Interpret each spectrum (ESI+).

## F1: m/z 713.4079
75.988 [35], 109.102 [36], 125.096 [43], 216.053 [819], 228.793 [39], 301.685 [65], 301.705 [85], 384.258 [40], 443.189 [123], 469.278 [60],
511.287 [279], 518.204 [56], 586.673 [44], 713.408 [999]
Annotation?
Ion formula probably C35H62NaO13+. A better scan would help confirm this. Elutes at 617 s.

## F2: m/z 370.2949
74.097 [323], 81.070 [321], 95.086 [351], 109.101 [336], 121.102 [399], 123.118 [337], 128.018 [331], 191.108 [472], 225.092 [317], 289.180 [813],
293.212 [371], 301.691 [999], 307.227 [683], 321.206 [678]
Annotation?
Ion formula probably C21H40NO4+. Elutes at 619 s.
Annotated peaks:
m/z 81.070 C6H9+
m/z 95.086 C7H11+
m/z 109.101 C8H13+
m/z 121.102 C9H13+
m/z 123.118 C9H15+
m/z 191.108 C12H15O2+
m/z 293.212 C18H29O3+ loss of C3H11NO
m/z 307.227 C19H31O3+ loss of C2H9NO

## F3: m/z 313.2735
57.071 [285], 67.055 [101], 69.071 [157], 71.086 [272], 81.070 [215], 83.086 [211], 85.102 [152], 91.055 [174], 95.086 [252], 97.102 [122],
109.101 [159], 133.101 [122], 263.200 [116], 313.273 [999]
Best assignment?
A weak lead: MG 16:0, C19H38O4, [M+H-H2O]+. Elutes at 619 s.
Annotated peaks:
m/z 57.071 C4H9+
m/z 67.055 C5H7+
m/z 69.071 C5H9+
m/z 71.086 C5H11+
m/z 81.070 C6H9+
m/z 83.086 C6H11+
m/z 85.102 C6H13+
m/z 91.055 C7H7+
m/z 95.086 C7H11+
m/z 97.102 C7H13+
m/z 109.101 C8H13+
m/z 133.101 C10H13+
m/z 313.273 C19H37O3+ precursor

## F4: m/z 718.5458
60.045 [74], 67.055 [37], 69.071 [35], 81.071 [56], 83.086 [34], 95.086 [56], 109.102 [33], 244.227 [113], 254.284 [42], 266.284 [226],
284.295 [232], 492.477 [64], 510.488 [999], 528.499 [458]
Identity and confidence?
C39H76NO10+; most likely C39H75NO10 as [M+H]+. No structure assigned. Class: Sphingolipids. Elutes at 623 s.
Annotated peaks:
m/z 60.045 C2H6NO+
m/z 81.071 C6H9+
m/z 95.086 C7H11+
m/z 244.227 C14H30NO2+
m/z 254.284 C17H36N+
m/z 266.284 C18H36N+
m/z 284.295 C18H38NO+
m/z 492.477 C32H62NO2+
m/z 510.488 C32H64NO3+
m/z 528.499 C32H66NO4+
Chance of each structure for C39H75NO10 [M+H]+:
CCCCCCCCCCCCCCCC(O)C(COC1OC(C(=O)OC)C(O)C(O)C1O)NC(=O)C(O)CCCCCCCCCCCC (0.16)
other (0.84)

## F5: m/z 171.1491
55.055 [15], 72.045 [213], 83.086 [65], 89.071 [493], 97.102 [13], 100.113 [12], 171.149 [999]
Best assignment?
C9H19N2O+; most likely C9H18N2O as [M+H]+. No structure assigned. Elutes at 624 s.
Annotated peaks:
m/z 72.045 C3H6NO+ loss of C6H13N
m/z 83.086 C6H11+ loss of C3H8N2O
m/z 89.071 C3H9N2O+ loss of C6H10
m/z 171.149 C9H19N2O+ precursor
Chance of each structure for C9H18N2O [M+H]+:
3-Cyclohexyl-1,1-dimethylurea, CN(C)C(=O)NC1CCCCC1 (0.28)
other (0.72)

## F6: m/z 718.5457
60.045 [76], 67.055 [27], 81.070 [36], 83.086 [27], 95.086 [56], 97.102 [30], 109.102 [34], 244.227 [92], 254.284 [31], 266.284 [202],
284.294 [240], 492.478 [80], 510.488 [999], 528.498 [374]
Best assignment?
C39H76NO10+; most likely C39H75NO10 as [M+H]+. No structure assigned. Class: Sphingolipids. Elutes at 629 s.
Annotated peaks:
m/z 60.045 C2H6NO+
m/z 95.086 C7H11+
m/z 244.227 C14H30NO2+
m/z 266.284 C18H36N+
m/z 284.294 C18H38NO+
m/z 492.478 C32H62NO2+
m/z 510.488 C32H64NO3+
m/z 528.498 C32H66NO4+
Chance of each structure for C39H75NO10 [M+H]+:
CCCCCCCCCCCCCCCC(O)C(COC1OC(C(=O)OC)C(O)C(O)C1O)NC(=O)C(O)CCCCCCCCCCCC (0.16)
other (0.84)

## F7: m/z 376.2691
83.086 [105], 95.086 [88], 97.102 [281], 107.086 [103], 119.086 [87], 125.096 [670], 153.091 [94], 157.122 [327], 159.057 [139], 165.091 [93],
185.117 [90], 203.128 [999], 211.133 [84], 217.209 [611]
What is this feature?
C19H38NO6+; most likely C19H34O6 as [M+NH4]+. No structure assigned. Elutes at 630 s.
Annotated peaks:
m/z 83.086 C6H11+
m/z 95.086 C7H11+
m/z 97.102 C7H13+
m/z 107.086 C8H11+
m/z 119.086 C9H11+
m/z 125.096 C8H13O+
m/z 153.091 C9H13O2+
m/z 157.122 C9H17O2+
m/z 165.091 C10H13O2+
m/z 185.117 C10H17O3+
m/z 203.128 C10H19O4+

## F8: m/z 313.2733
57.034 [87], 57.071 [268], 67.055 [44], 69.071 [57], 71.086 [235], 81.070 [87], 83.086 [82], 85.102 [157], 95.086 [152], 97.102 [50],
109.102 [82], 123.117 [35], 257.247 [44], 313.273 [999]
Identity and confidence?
A weak lead: MG 16:0, C19H38O4, [M+H-H2O]+. Elutes at 631 s.
Annotated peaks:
m/z 57.034 C3H5O+
m/z 57.071 C4H9+
m/z 67.055 C5H7+
m/z 69.071 C5H9+
m/z 71.086 C5H11+
m/z 81.070 C6H9+
m/z 83.086 C6H11+
m/z 85.102 C6H13+
m/z 95.086 C7H11+
m/z 97.102 C7H13+
m/z 109.102 C8H13+
m/z 123.117 C9H15+
m/z 257.247 C16H33O2+ loss of C3H4O
m/z 313.273 C19H37O3+ precursor

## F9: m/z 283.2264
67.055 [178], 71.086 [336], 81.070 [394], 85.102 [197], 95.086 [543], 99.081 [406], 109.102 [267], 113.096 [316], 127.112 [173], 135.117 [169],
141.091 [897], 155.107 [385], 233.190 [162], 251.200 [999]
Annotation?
A weak lead: FA 16:2;O methyl ester, C17H30O3, [M+H]+. Elutes at 634 s.
Annotated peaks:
m/z 67.055 C5H7+
m/z 71.086 C5H11+
m/z 81.070 C6H9+
m/z 85.102 C6H13+
m/z 95.086 C7H11+
m/z 99.081 C6H11O+
m/z 109.102 C8H13+
m/z 113.096 C7H13O+
m/z 127.112 C8H15O+
m/z 135.117 C10H15+
m/z 141.091 C8H13O2+
m/z 155.107 C9H15O2+
m/z 233.190 C16H25O+ loss of CH6O2
m/z 251.200 C16H27O2+ loss of CH4O

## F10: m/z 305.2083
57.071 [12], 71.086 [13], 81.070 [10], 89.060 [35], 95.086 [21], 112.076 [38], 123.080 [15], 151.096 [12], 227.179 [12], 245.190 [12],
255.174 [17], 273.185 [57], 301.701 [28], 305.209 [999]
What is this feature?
Composition C17H30NaO3+; not identified further. This ion alone may not settle the call. Elutes at 635 s.
Annotated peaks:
m/z 57.071 C4H9+
m/z 71.086 C5H11+
m/z 81.070 C6H9+
m/z 95.086 C7H11+
m/z 123.080 C8H11O+
m/z 227.179 C17H23+ loss of H7NaO3
m/z 245.190 C17H25O+ loss of H5NaO2
m/z 305.209 C17H30NaO3+ precursor

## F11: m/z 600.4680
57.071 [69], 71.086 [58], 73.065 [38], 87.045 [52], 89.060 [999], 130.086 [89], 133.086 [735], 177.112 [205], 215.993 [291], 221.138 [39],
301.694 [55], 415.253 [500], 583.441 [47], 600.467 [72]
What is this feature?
[M+NH4]+ of C30H62O10; a weak lead is Polidocanol, CCCCCCCCCCCCOCCOCCOCCOCCOCCOCCOCCOCCOCCO or something close to it. Class: Organooxygen compounds. Elutes at 639 s.
Annotated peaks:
m/z 57.071 C4H9+
m/z 71.086 C5H11+
m/z 87.045 C4H7O2+
m/z 89.060 C4H9O2+
m/z 133.086 C6H13O3+
m/z 177.112 C8H17O4+
m/z 415.253 C18H39O10+
m/z 600.467 C30H66NO10+ precursor
Chance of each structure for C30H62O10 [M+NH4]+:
Polidocanol, CCCCCCCCCCCCOCCOCCOCCOCCOCCOCCOCCOCCOCCO (0.69)
other (0.31)

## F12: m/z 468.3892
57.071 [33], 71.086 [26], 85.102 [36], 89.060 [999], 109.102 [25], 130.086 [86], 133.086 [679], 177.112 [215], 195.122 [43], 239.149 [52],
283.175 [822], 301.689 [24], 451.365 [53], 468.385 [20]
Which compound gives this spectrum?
C24H54NO7+; most likely C24H50O7 as [M+NH4]+. No structure assigned. Elutes at 643 s.
Annotated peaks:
m/z 195.122 C8H19O5+
m/z 239.149 C10H23O6+
m/z 283.175 C12H27O7+
m/z 451.365 C24H51O7+ loss of NH3
m/z 468.385 C24H54NO7+ precursor
Chance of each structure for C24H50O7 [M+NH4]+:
Hexaethylene glycol monododecyl ether, CCCCCCCCCCCCOCCOCCOCCOCCOCCOCCO (0.38)
CCCCCCCCCCC(C)OCCOCCOCCOCCOCCOCCO (in silico) (0.05)
other (0.57)

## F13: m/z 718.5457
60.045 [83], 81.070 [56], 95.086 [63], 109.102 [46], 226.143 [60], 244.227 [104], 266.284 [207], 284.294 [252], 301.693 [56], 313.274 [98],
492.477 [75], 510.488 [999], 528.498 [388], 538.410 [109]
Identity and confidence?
C39H76NO10+; most likely C39H75NO10 as [M+H]+. No structure assigned. Elutes at 643 s.
Annotated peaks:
m/z 60.045 C2H6NO+
m/z 81.070 C6H9+
m/z 95.086 C7H11+
m/z 109.102 C8H13+
m/z 226.143 C12H20NO3+
m/z 244.227 C14H30NO2+
m/z 266.284 C18H36N+
m/z 284.294 C18H38NO+
m/z 313.274 C19H37O3+
m/z 492.477 C32H62NO2+
m/z 510.488 C32H64NO3+
m/z 528.498 C32H66NO4+
Chance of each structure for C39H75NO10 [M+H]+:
CCCCCCCCCCCCCCCC(O)C(COC1OC(C(=O)OC)C(O)C(O)C1O)NC(=O)C(O)CCCCCCCCCCCC (0.16)
other (0.84)

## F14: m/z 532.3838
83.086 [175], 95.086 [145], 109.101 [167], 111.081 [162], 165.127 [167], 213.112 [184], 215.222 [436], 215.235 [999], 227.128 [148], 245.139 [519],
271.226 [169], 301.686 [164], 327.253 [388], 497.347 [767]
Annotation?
Composition C28H54NO8+; not identified further. A better scan would help confirm this. Elutes at 644 s.
Annotated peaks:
m/z 83.086 C6H11+
m/z 95.086 C7H11+
m/z 109.101 C8H13+
m/z 111.081 C7H11O+
m/z 165.127 C11H17O+
m/z 213.112 C11H17O4+
m/z 227.128 C12H19O4+
m/z 245.139 C12H21O5+
m/z 271.226 C16H31O3+
m/z 327.253 C19H35O4+
m/z 497.347 C28H49O7+ loss of H2O + NH3

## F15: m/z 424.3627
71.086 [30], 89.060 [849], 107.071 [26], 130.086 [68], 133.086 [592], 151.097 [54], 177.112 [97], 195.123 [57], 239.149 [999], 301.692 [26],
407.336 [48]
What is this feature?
Likely Laureth-5, CCCCCCCCCCCCOCCOCCOCCOCCOCCO or a close isomer (C22H46O6, [M+NH4]+). Class: Organooxygen compounds. Elutes at 644 s.
Annotated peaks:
m/z 151.097 C6H15O4+
m/z 195.123 C8H19O5+
m/z 239.149 C10H23O6+
m/z 407.336 C22H47O6+ loss of NH3
Chance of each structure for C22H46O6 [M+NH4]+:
Laureth-5, CCCCCCCCCCCCOCCOCCOCCOCCOCCO (0.49)
CCCCCCCCCCC(C)OCCOCCOCCOCCOCCO (0.17)
CCCCCCCCCC(CC)OCCOCCOCCOCCOCCO (0.09)
CCCCCCCC(CCCC)OCCOCCOCCOCCOCCO (0.04)
other (0.21)

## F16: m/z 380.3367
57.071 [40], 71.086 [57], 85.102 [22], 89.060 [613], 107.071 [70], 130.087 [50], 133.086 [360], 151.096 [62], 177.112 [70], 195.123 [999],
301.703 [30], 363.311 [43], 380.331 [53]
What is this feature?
[M+NH4]+ of C20H42O5; a weak lead is 3,6,9,12-Tetraoxatetracosan-1-ol, CCCCCCCCCCCCOCCOCCOCCOCCO or something close to it. Class: Organooxygen compounds. Elutes at 644 s.
Annotated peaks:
m/z 57.071 C4H9+
m/z 71.086 C5H11+
m/z 107.071 C4H11O3+
m/z 151.096 C6H15O4+
m/z 195.123 C8H19O5+
m/z 363.311 C20H43O5+ loss of NH3
Chance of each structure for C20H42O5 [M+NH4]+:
3,6,9,12-Tetraoxatetracosan-1-ol, CCCCCCCCCCCCOCCOCCOCCOCCO (0.69)
2-[2-[2-(2-dodecan-2-yloxyethoxy)ethoxy]ethoxy]ethanol, CCCCCCCCCCC(C)OCCOCCOCCOCCO (0.09)
2-[2-[2-(2-dodecan-3-yloxyethoxy)ethoxy]ethoxy]ethanol, CCCCCCCCCC(CC)OCCOCCOCCOCCO (0.06)
other (0.16)

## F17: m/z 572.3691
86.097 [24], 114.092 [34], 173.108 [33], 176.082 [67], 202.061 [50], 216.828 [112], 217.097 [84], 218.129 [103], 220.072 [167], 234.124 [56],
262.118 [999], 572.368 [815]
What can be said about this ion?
Candidate ion formulas, none certain: C32H50N3O6+ 0.35; C28H56NNaO7P+ 0.14. Elutes at 645 s.

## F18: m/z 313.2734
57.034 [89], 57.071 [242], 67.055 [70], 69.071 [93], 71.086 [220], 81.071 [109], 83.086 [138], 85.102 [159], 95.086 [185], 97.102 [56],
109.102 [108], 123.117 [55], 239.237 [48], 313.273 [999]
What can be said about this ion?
A weak lead: MG 16:0, C19H38O4, [M+H-H2O]+. Elutes at 646 s.
Annotated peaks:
m/z 57.034 C3H5O+
m/z 57.071 C4H9+
m/z 67.055 C5H7+
m/z 69.071 C5H9+
m/z 71.086 C5H11+
m/z 81.071 C6H9+
m/z 83.086 C6H11+
m/z 85.102 C6H13+
m/z 95.086 C7H11+
m/z 97.102 C7H13+
m/z 109.102 C8H13+
m/z 123.117 C9H15+
m/z 239.237 C16H31O+ loss of C3H6O2
m/z 313.273 C19H37O3+ precursor

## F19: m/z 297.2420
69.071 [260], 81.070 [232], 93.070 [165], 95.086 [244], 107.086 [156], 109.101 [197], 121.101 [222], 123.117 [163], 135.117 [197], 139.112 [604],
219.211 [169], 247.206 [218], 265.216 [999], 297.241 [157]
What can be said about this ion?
A weak lead: FA 17:2;O methyl ester, C18H32O3, [M+H]+. Elutes at 654 s.
Annotated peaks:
m/z 69.071 C5H9+
m/z 81.070 C6H9+
m/z 93.070 C7H9+
m/z 95.086 C7H11+
m/z 107.086 C8H11+
m/z 109.101 C8H13+
m/z 121.101 C9H13+
m/z 123.117 C9H15+
m/z 135.117 C10H15+
m/z 139.112 C9H15O+
m/z 219.211 C16H27+ loss of C2H6O3
m/z 247.206 C17H27O+ loss of CH6O2
m/z 265.216 C17H29O2+ loss of CH4O
m/z 297.241 C18H33O3+ precursor

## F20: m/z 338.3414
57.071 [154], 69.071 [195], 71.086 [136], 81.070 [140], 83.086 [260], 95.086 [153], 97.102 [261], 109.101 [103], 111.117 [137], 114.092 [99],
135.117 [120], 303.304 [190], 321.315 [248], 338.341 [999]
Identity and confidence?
C22H44NO+; most likely C22H43NO as [M+H]+. No structure assigned. Class: Fatty Acyls. Elutes at 659 s.
Annotated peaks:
m/z 57.071 C4H9+
m/z 69.071 C5H9+
m/z 71.086 C5H11+
m/z 81.070 C6H9+
m/z 83.086 C6H11+
m/z 95.086 C7H11+
m/z 97.102 C7H13+
m/z 109.101 C8H13+
m/z 111.117 C8H15+
m/z 114.092 C6H12NO+
m/z 135.117 C10H15+
m/z 303.304 C22H39+ loss of H2O + NH3
m/z 321.315 C22H41O+ loss of NH3
m/z 338.341 C22H44NO+ precursor

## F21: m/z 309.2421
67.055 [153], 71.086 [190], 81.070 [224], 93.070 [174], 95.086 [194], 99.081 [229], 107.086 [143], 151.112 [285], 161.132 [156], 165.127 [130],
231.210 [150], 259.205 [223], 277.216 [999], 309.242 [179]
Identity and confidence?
Probably FA 18:3;O methyl ester, C19H32O3, as [M+H]+. Elutes at 662 s.
Annotated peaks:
m/z 67.055 C5H7+
m/z 71.086 C5H11+
m/z 81.070 C6H9+
m/z 93.070 C7H9+
m/z 95.086 C7H11+
m/z 99.081 C6H11O+
m/z 107.086 C8H11+
m/z 151.112 C10H15O+
m/z 161.132 C12H17+
m/z 165.127 C11H17O+
m/z 231.210 C17H27+ loss of C2H6O3
m/z 259.205 C18H27O+ loss of CH6O2
m/z 277.216 C18H29O2+ loss of CH4O
m/z 309.242 C19H33O3+ precursor

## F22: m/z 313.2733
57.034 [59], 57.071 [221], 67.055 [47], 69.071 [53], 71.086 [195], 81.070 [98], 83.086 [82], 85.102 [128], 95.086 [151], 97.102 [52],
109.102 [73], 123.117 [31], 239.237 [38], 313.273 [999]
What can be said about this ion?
A weak lead: MG 16:0, C19H38O4, [M+H-H2O]+. Elutes at 663 s.
Annotated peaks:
m/z 57.034 C3H5O+
m/z 57.071 C4H9+
m/z 67.055 C5H7+
m/z 69.071 C5H9+
m/z 71.086 C5H11+
m/z 81.070 C6H9+
m/z 83.086 C6H11+
m/z 85.102 C6H13+
m/z 95.086 C7H11+
m/z 97.102 C7H13+
m/z 109.102 C8H13+
m/z 123.117 C9H15+
m/z 239.237 C16H31O+ loss of C3H6O2
m/z 313.273 C19H37O3+ precursor

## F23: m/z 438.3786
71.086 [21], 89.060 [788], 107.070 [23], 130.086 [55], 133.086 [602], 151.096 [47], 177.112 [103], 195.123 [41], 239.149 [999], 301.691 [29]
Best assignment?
C23H52NO6+; most likely C23H48O6 as [M+NH4]+. No structure assigned. Class: Organooxygen compounds. Elutes at 663 s.
Annotated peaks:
m/z 151.096 C6H15O4+
m/z 195.123 C8H19O5+
m/z 239.149 C10H23O6+
Chance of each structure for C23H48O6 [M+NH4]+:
2-[2-[2-[2-(2-tridecoxyethoxy)ethoxy]ethoxy]ethoxy]ethanol, CCCCCCCCCCCCCOCCOCCOCCOCCOCCO (0.20)
CCCCCCCCCCCC(C)OCCOCCOCCOCCOCCO (in silico) (0.11)
other (0.69)

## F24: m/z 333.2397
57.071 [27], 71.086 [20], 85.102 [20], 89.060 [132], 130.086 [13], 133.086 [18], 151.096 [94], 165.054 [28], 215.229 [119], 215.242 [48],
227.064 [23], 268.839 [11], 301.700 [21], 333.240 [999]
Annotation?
Composition C19H34NaO3+; not identified further. This ion alone may not settle the call. Elutes at 666 s.

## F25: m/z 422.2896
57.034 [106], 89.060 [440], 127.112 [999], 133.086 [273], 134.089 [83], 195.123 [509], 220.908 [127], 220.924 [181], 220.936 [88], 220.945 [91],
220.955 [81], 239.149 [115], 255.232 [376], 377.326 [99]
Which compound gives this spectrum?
Composition C24H40NO5+; not identified further. A better scan would help confirm this. Elutes at 666 s.
Annotated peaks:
m/z 57.034 C3H5O+
m/z 127.112 C8H15O+
m/z 195.123 C8H19O5+
m/z 255.232 C16H31O2+

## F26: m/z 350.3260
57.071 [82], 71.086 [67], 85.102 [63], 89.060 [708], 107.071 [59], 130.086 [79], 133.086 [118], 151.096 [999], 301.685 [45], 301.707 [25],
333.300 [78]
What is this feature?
[M+NH4]+ of C19H40O4; a weak lead is 2-[2-(2-tridecoxyethoxy)ethoxy]ethanol, CCCCCCCCCCCCCOCCOCCOCCO or something close to it. Class: Organooxygen compounds. Elutes at 667 s.
Annotated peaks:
m/z 57.071 C4H9+
m/z 71.086 C5H11+
m/z 85.102 C6H13+
m/z 107.071 C4H11O3+
m/z 151.096 C6H15O4+
m/z 333.300 C19H41O4+ loss of NH3
Chance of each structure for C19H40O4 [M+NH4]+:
2-[2-(2-tridecoxyethoxy)ethoxy]ethanol, CCCCCCCCCCCCCOCCOCCOCCO (0.57)
2-[2-[2-(11-methyldodecoxy)ethoxy]ethoxy]ethanol, CC(C)CCCCCCCCCCOCCOCCOCCO (0.07)
other (0.36)

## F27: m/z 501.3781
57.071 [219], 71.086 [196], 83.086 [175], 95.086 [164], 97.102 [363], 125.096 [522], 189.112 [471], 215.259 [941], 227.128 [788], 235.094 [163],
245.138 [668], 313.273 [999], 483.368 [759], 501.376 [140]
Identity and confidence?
Ion formula probably C28H53O7+. Elutes at 669 s.
Annotated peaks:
m/z 57.071 C4H9+
m/z 71.086 C5H11+
m/z 83.086 C6H11+
m/z 95.086 C7H11+
m/z 97.102 C7H13+
m/z 125.096 C8H13O+
m/z 189.112 C9H17O4+
m/z 227.128 C12H19O4+
m/z 245.138 C12H21O5+
m/z 313.273 C19H37O3+
m/z 483.368 C28H51O6+ loss of H2O
m/z 501.376 C28H53O7+ precursor

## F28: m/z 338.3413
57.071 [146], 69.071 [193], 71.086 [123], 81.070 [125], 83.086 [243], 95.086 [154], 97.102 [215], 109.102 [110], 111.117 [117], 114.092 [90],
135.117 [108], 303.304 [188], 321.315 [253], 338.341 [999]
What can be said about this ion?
C22H44NO+; most likely C22H43NO as [M+H]+. No structure assigned. Elutes at 671 s.
Annotated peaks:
m/z 57.071 C4H9+
m/z 69.071 C5H9+
m/z 71.086 C5H11+
m/z 81.070 C6H9+
m/z 83.086 C6H11+
m/z 95.086 C7H11+
m/z 97.102 C7H13+
m/z 109.102 C8H13+
m/z 111.117 C8H15+
m/z 114.092 C6H12NO+
m/z 135.117 C10H15+
m/z 303.304 C22H39+ loss of H2O + NH3
m/z 321.315 C22H41O+ loss of NH3
m/z 338.341 C22H44NO+ precursor

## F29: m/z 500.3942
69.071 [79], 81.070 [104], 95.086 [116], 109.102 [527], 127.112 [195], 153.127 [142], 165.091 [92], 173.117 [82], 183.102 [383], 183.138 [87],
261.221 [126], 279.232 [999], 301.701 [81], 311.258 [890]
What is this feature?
C28H54NO6+; most likely C28H50O6 as [M+NH4]+. No structure assigned. Elutes at 673 s.
Annotated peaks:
m/z 69.071 C5H9+
m/z 81.070 C6H9+
m/z 95.086 C7H11+
m/z 109.102 C8H13+
m/z 127.112 C8H15O+
m/z 153.127 C10H17O+
m/z 165.091 C10H13O2+
m/z 173.117 C9H17O3+
m/z 183.102 C10H15O3+
m/z 183.138 C11H19O2+
m/z 261.221 C18H29O+
m/z 279.232 C18H31O2+
m/z 311.258 C19H35O3+

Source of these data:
Organism listed for the study: Synechococcus and Environmental
Instrument: Q-Exactive HF
Preparation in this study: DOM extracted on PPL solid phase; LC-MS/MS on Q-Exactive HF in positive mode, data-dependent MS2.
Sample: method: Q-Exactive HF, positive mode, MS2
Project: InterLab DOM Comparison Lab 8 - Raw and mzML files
